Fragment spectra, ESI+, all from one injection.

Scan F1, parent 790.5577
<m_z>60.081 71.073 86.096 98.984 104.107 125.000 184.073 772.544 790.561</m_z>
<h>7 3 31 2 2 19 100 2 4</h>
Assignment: Tentatively the lipid PC 34:2;O2 (C42H80NO10P, [M+H]+). (p = 0.64). Retention time: 545 s.
Peak formulas, by exact mass: m/z 790.561 C42H81NO10P+ precursor | m/z 184.073 C5H15NO4P+ | m/z 125.000 C2H6O4P+ | m/z 86.096 C5H12N+ | m/z 60.081 C3H10N+

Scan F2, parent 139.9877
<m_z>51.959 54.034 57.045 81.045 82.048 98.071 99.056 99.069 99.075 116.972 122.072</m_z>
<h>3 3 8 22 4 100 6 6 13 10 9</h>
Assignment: Not annotated. Retention time: 594 s.

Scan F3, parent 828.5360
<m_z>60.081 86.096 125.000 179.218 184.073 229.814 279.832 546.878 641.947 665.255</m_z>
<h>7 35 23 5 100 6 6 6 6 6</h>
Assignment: C44H79NO11P+; most likely C44H78NO11P as [M+H]+. No structure assigned. (p = 0.86). Retention time: 532 s.
Peak formulas, by exact mass: m/z 184.073 C5H15NO4P+ | m/z 125.000 C2H6O4P+ | m/z 86.096 C5H12N+ | m/z 60.081 C3H10N+
Possible structures for C44H78NO11P [M+H]+ (probability): CCCCCC=CCC1C(=CC2OC2CCCC(=O)OC(COC(=O)CCCCCCCCCCCCCCC)COP(=O)([O-])OCC[N+](C)(C)C)C(=O)CC1O, p=46% | CCCCCCCCCCCCCCCC(=O)OCC(COP(=O)([O-])OCC[N+](C)(C)C)OC(=O)CCCC=CCC1OC1C=C1C(=O)CC(O)C1CCCCC, p=4% | CCCCCC=CCC1OC1C=C1C(=O)CC(O)C1CCCC(=O)OC(COC(=O)CCCCCCCCCCCCCCC)COP(=O)([O-])OCC[N+](C)(C)C, p=4% | not listed, p=46%

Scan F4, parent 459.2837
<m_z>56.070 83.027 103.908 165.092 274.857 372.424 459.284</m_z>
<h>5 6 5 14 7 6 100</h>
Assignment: Best ion formula, uncertain: C22H45NaO6P+. This ion alone may not settle the call. Retention time: 511 s.

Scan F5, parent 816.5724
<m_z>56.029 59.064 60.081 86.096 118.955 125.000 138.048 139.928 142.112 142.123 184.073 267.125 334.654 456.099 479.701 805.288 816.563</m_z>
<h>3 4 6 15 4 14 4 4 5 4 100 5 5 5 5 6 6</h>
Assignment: Best ion formula, uncertain: C44H83NO10P+. (p = 0.81). Retention time: 548 s.
Peak formulas, by exact mass: m/z 184.073 C5H15NO4P+ | m/z 125.000 C2H6O4P+ | m/z 86.096 C5H12N+ | m/z 60.081 C3H10N+

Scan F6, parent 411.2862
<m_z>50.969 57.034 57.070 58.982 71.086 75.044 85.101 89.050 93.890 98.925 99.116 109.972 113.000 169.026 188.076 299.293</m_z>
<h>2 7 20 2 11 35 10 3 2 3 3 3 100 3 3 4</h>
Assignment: [M+H]+ of C20H43O6P; a weak lead is mlpa(O-16:0), CCCCCCCCCCCCCCCCOCC(O)COP(=O)(O)OC or something close to it. (p = 0.64). Retention time: 523 s.
Peak formulas, by exact mass: m/z 299.293 C19H39O2+ | m/z 113.000 CH6O4P+ | m/z 85.101 C6H13+ | m/z 75.044 C3H7O2+ | m/z 71.086 C5H11+ | m/z 57.070 C4H9+ | m/z 57.034 C3H5O+
Possible structures for C20H43O6P [M+H]+ (probability): mlpa(O-16:0), CCCCCCCCCCCCCCCCOCC(O)COP(=O)(O)OC, p=64% | not listed, p=36%

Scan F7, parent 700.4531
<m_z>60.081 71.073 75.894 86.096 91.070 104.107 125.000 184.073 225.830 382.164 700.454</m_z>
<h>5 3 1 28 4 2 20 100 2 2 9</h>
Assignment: Formula candidates: C37H67NO9P+, score 0.55. Top candidate: [M+H]+ of C37H66NO9P. Under C37H67NO9P+: fragments: 184.073 C5H15NO4P+, 125.000 C2H6O4P+, 86.096 C5H12N+, 60.081 C3H10N+. Retention time: 512 s.

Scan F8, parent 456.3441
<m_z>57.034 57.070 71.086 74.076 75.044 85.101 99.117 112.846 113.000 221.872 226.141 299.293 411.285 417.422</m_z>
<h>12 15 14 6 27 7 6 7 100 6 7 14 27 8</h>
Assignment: C22H51NO6P+; most likely C22H47O6P as [M+NH4]+. No structure assigned. Likely class: Glycerophospholipids. (p = 0.80). Retention time: 512 s.
Peak formulas, by exact mass: m/z 411.285 C20H44O6P+ loss of C2H7N | m/z 299.293 C19H39O2+ | m/z 113.000 CH6O4P+ | m/z 99.117 C7H15+ | m/z 85.101 C6H13+ | m/z 75.044 C3H7O2+ | m/z 71.086 C5H11+ | m/z 57.070 C4H9+ | m/z 57.034 C3H5O+
Possible structures for C22H47O6P [M+NH4]+ (probability): mLPA(O-18:0), CCCCCCCCCCCCCCCCCCOCC(O)COP(=O)(O)OC, p=20% | CCCCCCCCCCCCCCCCOCC(O)COP(=O)(OC)OCC (in silico), p=9% | CCCCCCCCCCCCCCCCOCC(COP(=O)(O)OC)OCC (in silico), p=4% | not listed, p=67%

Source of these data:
Source: Mus musculus
Mass spectrometer: Q Exactive
Study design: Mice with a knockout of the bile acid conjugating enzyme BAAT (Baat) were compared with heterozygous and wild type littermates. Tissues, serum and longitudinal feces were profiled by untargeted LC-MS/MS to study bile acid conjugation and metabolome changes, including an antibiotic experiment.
Material: gallbladder
Extract: 70% methanol
Data set: BAAT knockout mouse metabolome
Accession: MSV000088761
